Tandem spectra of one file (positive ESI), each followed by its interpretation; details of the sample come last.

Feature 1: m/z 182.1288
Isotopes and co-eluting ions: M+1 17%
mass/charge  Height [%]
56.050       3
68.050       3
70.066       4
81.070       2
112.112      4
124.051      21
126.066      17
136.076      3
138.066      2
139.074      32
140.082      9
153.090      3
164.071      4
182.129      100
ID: Ion C9H16N3O+, likely [M+H]+ of C9H15N3O; structure open. (p = 0.88). Retention 0.7 min. CE 57.
Fragment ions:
  56.050: C3H6N+ loss of C6H10N2O
  68.050: C4H6N+ loss of C5H10N2O
  70.066: C4H8N+ loss of C5H8N2O
  81.070: C6H9+ loss of C3H7N3O
  112.112: C7H14N+ loss of C2H2N2O
  124.051: C5H6N3O+ loss of C4H10
  126.066: C5H8N3O+ loss of C4H8
  136.076: C8H10NO+ loss of CH6N2
  138.066: C6H8N3O+ loss of C3H8
  139.074: C6H9N3O+•
  140.082: C6H10N3O+ loss of C3H6
  153.090: C7H11N3O+•
  182.129: C9H16N3O+ precursor

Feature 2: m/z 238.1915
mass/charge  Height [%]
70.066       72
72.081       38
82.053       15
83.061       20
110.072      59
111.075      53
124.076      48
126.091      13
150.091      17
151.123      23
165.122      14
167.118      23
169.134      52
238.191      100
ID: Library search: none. Formula: undetermined. Fragments with one fitting formula: 169.134 C9H17N2O+, 167.118 C9H15N2O+, 151.123 C9H15N2+, 150.091 C9H12NO+, 126.091 C7H12NO+, 124.076 C7H10NO+, 110.072 C5H8N3+, 72.081 C4H10N+, 70.066 C4H8N+. Possible markers: 110.072 (histidine immonium), 70.066 (proline immonium). The spectrum may be mixed. Retention 2.1 min. CE 57.

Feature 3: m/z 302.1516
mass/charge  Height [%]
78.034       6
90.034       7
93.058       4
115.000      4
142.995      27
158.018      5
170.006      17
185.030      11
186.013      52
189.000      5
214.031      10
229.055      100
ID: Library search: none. Formula: undetermined. Fragments with one fitting formula: 90.034 C6H4N+, 78.034 C5H4N+. The spectrum may be mixed. Retention 0.9 min. CE 57.

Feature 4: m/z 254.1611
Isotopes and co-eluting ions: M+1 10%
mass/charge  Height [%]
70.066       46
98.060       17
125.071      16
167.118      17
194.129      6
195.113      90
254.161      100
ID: Tentatively Verpacamide A, NC(N)=NCCCC1NC(=O)C2CCCN2C1=O or a related isomer (C11H19N5O2, [M+H]+). Class: Carboxylic acids and derivatives. (p = 0.68). Retention 2.2 min. CE 57.
Chance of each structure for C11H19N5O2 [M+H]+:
  0.68 Verpacamide A, NC(N)=NCCCC1NC(=O)C2CCCN2C1=O
  0.32 not listed
Fragment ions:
  70.066: C4H8N+ loss of C7H12N4O2
  98.060: C5H8NO+ loss of C6H12N4O
  125.071: C6H9N2O+ loss of C5H11N3O
  167.118: C9H15N2O+ loss of C2H5N3O
  194.129: C10H16N3O+ loss of CH4N2O
  195.113: C10H15N2O2+ loss of CH5N3
  254.161: C11H20N5O2+ precursor

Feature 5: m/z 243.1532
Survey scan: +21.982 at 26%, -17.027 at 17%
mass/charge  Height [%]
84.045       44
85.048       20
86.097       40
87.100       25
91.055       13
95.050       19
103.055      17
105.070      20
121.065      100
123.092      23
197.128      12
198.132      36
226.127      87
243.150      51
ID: Tentatively CC(C)CC1NC(=O)C(CCC(N)=O)NC1=O or a related isomer (C11H19N3O3, [M+H]+). Class: Carboxylic acids and derivatives. The selected precursor is its M+1 isotope peak. (p = 0.57). Retention 1.0 min. CE 57.

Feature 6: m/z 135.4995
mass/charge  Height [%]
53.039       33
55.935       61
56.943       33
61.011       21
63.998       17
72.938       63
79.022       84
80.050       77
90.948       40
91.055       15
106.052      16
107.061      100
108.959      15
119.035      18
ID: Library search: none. Formula: undetermined. Retention 0.6 min. CE 57.

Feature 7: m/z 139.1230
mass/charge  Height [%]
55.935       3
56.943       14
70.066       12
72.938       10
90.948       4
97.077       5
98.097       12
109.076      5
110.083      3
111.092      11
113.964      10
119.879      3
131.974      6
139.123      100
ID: Best ion formula, uncertain: C8H15N2+. The spectrum may be mixed. Retention 0.3 min. CE 57.

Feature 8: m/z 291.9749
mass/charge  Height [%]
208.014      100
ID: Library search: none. Candidate ion formulas, none certain: C6H9NNaO7P2+, score 0.22. The spectrum may be mixed. Retention 2.3 min. CE 57.

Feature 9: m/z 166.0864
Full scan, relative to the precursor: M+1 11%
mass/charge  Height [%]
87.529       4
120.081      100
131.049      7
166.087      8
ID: Ion C9H12NO2+, likely [M+H]+ of C9H11NO2; structure open. This scan alone may not settle the call. (p = 0.76). Retention 3.8 min. CE 57.
Chance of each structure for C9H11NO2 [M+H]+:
  0.31 Phenylalanine, NC(Cc1ccccc1)C(=O)O
  0.69 not listed
Fragment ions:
  120.081: C8H10N+ loss of CH2O2
  131.049: C9H7O+ loss of H2O + NH3
  166.087: C9H12NO2+ precursor

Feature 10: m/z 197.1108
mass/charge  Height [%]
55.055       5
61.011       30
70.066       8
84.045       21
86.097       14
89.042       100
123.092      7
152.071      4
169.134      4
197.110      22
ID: Best ion formula, uncertain: C10H17N2S+. (p = 0.59) The spectrum may be mixed. Retention 0.8 min. CE 57.
Fragment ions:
  55.055: C4H7+ loss of C6H10N2S
  61.011: C2H5S+ loss of C8H12N2
  70.066: C4H8N+ loss of C6H9NS
  86.097: C5H12N+ loss of C5H5NS
  89.042: C4H9S+ loss of C6H8N2
  123.092: C7H11N2+ loss of C3H6S
  197.110: C10H17N2S+ precursor

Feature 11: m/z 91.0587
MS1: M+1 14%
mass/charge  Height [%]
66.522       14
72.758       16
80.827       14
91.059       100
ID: Best ion formula, uncertain: C3H8NO2+. The selected precursor is its M+1 isotope peak. Retention 2.7 min. CE 57.

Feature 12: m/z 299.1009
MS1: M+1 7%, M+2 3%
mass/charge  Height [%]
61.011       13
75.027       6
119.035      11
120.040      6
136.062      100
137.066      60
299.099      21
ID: [M+H]+ of C11H15N5O3S, probably 5'-methylthioadenosine, CSCC1OC(n2cnc3c(N)ncnc32)C(O)C1O. The selected precursor is its M+1 isotope peak. (p = 0.80). Retention 0.9 min. CE 57.

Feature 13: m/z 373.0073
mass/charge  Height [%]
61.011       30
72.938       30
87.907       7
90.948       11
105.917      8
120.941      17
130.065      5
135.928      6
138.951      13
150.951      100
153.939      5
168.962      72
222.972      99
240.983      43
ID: Reads as inorganic or metal-containing ion. (p = 0.80). Retention 0.6 min. CE 57.

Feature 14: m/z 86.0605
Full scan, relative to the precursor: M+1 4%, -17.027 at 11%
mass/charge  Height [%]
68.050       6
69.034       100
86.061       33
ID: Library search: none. Formula: undetermined. Neutral losses: NH3 to 69.034. Fragments with one fitting formula: 69.034 C4H5O+, 68.050 C4H6N+. Retention 2.5 min. CE 57.

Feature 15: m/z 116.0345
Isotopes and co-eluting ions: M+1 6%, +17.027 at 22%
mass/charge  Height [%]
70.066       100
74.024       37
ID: Composition C4H6NO3+; not identified further. This scan alone may not settle the call. Some main peaks are unassigned, so the spectrum may be mixed. Retention 2.9 min. CE 57.

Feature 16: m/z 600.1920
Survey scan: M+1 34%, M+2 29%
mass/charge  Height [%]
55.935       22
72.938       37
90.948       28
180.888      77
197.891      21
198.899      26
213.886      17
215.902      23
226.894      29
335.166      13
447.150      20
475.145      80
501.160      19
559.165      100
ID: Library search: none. Formula: undetermined. Retention 0.4 min. CE 57.

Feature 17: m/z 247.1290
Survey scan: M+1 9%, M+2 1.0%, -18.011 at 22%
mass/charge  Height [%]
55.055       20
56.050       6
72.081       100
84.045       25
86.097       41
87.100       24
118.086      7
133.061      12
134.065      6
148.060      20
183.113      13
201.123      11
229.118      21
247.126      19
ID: [M+H]+ of C10H18N2O5; probably Val-Glu, CC(C)C(N)C(=O)NC(CCC(=O)O)C(=O)O or a near isomer. Class: Carboxylic acids and derivatives. (p = 0.70). Retention 2.7 min. CE 57.
Chance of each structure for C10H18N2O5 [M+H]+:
  0.70 Val-Glu, CC(C)C(N)C(=O)NC(CCC(=O)O)C(=O)O
  0.30 not listed
Fragment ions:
  55.055: C4H7+ loss of C6H12N2O5
  56.050: C3H6N+ loss of C7H13NO5
  72.081: C4H10N+ loss of C6H9NO5
  84.045: C4H6NO+ loss of C6H13NO4
  86.097: C5H12N+ loss of C5H7NO5
  118.086: C5H12NO2+ loss of C5H7NO3
  133.061: C4H9N2O3+ loss of C6H10O2
  148.060: C5H10NO4+ loss of C5H9NO
  183.113: C9H15N2O2+ loss of CH2O2 + H2O
  201.123: C9H17N2O3+ loss of CH2O2
  229.118: C10H17N2O4+ loss of H2O

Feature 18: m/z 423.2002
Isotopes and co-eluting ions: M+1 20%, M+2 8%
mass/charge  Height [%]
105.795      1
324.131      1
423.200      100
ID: Composition C18H32KN4O5+; not identified further. Another ion of the same compound would help confirm this. Retention 2.3 min. CE 57.

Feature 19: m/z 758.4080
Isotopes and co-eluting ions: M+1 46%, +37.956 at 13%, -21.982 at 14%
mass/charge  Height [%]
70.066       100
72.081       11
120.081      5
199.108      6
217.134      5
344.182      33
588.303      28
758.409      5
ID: Ion C37H56N7O10+, likely [M+H]+ of C37H55N7O10; structure open. Class: Carboxylic acids and derivatives. This scan alone may not settle the call. (p = 0.92). Retention 2.4 min. CE 57.
Chance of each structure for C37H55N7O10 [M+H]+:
  0.17 CC(NC(=O)C(N)C(C)C)C(=O)N1CCCC1C(=O)NC(Cc1ccccc1)C(=O)N1CCCC1C(=O)NC(CCC(=O)O)C(=O)NC(C(=O)O)C(C)C (in silico)
  0.83 not listed
Fragment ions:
  70.066: C4H8N+
  72.081: C4H10N+
  120.081: C8H10N+
  199.108: C9H15N2O3+
  217.134: C13H17N2O+
  344.182: C15H26N3O6+
  588.303: C29H42N5O8+ loss of C8H14N2O2
  758.409: C37H56N7O10+ precursor

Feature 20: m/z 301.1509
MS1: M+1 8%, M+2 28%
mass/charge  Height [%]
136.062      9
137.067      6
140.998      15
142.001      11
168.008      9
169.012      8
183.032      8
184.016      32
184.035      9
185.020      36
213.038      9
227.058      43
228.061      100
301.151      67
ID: Composition C14H23ClN3O2+; not identified further. The selected precursor is its M+1 isotope peak. Retention 0.9 min. CE 57.

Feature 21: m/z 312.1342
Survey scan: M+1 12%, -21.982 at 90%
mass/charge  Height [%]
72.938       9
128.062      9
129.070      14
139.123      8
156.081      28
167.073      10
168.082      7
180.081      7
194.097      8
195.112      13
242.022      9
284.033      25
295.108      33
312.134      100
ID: Best ion formula, uncertain: C17H18N3O3+. The call may need more than this one scan. (p = 0.82). Retention 1.5 min. CE 57.
Fragment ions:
  128.062: C10H8+•
  129.070: C10H9+ loss of C7H9N3O3
  156.081: C11H10N+ loss of C6H8N2O3
  167.073: C12H9N+•
  168.082: C12H10N+ loss of C5H8N2O3
  180.081: C13H10N+ loss of C4H8N2O3
  194.097: C14H12N+ loss of C3H6N2O3
  295.108: C17H15N2O3+ loss of NH3
  312.134: C17H18N3O3+ precursor

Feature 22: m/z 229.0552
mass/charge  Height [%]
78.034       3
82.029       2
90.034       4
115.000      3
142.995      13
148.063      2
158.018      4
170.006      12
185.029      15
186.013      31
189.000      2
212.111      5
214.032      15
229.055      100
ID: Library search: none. Formula: undetermined. Fragments with one fitting formula: 90.034 C6H4N+. The spectrum may be mixed. Retention 0.9 min. CE 57.

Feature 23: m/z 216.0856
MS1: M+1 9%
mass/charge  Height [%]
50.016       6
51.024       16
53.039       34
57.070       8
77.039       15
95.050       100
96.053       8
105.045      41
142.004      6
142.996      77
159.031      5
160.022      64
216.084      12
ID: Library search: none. Formula: undetermined. Neutral losses: C4H8 to 160.022. Fragments with one fitting formula: 105.045 C6H5N2+, 95.050 C6H7O+, 77.039 C6H5+, 57.070 C4H9+. Retention 3.2 min. CE 57.

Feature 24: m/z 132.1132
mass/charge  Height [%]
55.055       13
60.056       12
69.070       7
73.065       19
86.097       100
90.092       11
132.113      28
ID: Ion C5H14N3O+, likely [M+H]+ of C5H13N3O; structure open. The spectrum may be mixed. Retention 2.1 min. CE 57.

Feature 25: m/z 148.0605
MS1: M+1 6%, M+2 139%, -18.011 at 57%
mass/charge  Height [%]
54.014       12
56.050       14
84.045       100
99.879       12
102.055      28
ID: Ion C5H10NO4+, likely [M+H]+ of C5H9NO4; structure open. Class: Carboxylic acids and derivatives. (p = 0.81). Retention 3.7 min. CE 57.
Chance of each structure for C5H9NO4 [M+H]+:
  0.41 glutamic acid, NC(CCC(=O)O)C(=O)O
  0.04 threo-beta-Methylaspartic acid, CC(C(=O)O)C(N)C(=O)O
  0.55 not listed
Fragment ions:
  56.050: C3H6N+ loss of C2H4O4
  84.045: C4H6NO+ loss of CH2O2 + H2O
  102.055: C4H8NO2+ loss of CH2O2

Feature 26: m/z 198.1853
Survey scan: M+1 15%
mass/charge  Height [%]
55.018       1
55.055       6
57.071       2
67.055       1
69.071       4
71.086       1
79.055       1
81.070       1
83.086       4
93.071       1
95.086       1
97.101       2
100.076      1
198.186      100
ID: Tentatively Azacyclotridecan-2-one, O=C1CCCCCCCCCCCN1 (C12H23NO, [M+H]+). (p = 0.58). Retention 2.3 min. CE 57.
Chance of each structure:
  0.58 Azacyclotridecan-2-one, O=C1CCCCCCCCCCCN1 as [M+H]+
  0.03 5-aminododecanoic acid, CCCCCCCC(N)CCCC(=O)O as [M+H-H2O]+
  0.39 not listed
Fragment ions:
  55.018: C3H3O+ loss of C9H21N
  55.055: C4H7+ loss of C8H17NO
  57.071: C4H9+ loss of C8H15NO
  67.055: C5H7+ loss of C7H17NO
  69.071: C5H9+ loss of C7H15NO
  71.086: C5H11+ loss of C7H13NO
  79.055: C6H7+ loss of C6H17NO
  81.070: C6H9+ loss of C6H15NO
  83.086: C6H11+ loss of C6H13NO
  93.071: C7H9+ loss of C5H15NO
  95.086: C7H11+ loss of C5H13NO
  97.101: C7H13+ loss of C5H11NO
  100.076: C5H10NO+ loss of C7H14
  198.186: C12H24NO+ precursor

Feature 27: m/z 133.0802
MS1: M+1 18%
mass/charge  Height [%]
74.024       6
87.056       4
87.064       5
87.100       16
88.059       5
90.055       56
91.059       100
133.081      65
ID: Composition C4H10N3O2+; not identified further. The selected precursor is its M+1 isotope peak. Retention 2.7 min. CE 57.

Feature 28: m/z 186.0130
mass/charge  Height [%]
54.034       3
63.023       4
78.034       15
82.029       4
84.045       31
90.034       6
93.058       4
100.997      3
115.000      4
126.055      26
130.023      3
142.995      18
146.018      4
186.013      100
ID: Ion C8H7ClNO2+, likely [M+H-H2O]+ of C8H8ClNO3; structure open. The selected precursor is its M+2 isotope peak. (p = 0.72) The spectrum may be mixed. Retention 1.0 min. CE 57.

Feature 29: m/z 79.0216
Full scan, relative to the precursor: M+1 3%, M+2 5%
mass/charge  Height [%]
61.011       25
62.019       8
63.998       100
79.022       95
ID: Dimethyl sulfoxide, C[S+](C)[O-]; C2H6OS, [M+H]+. No standard was run. (p = 0.90). Retention 2.2 min. CE 57.
Chance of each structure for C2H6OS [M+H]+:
  0.90 Dimethyl sulfoxide, C[S+](C)[O-]
  0.10 not listed
Fragment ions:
  61.011: C2H5S+ loss of H2O
  79.022: C2H7OS+ precursor

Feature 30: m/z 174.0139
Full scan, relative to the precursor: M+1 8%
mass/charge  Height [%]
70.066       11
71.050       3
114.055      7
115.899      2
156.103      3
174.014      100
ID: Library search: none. Formula: undetermined. Retention 2.5 min. CE 57.

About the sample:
Instrument: Thermo Q Exactive HF hybrid Orbitrap
Medium: Brain Heart Infusion
Material: bacterial growth medium
Run type: medium control
Treatment: Metoclopramidehydrochloride
Dose: 20 µM
Sample metadata: sample source: bacterial growth media
Data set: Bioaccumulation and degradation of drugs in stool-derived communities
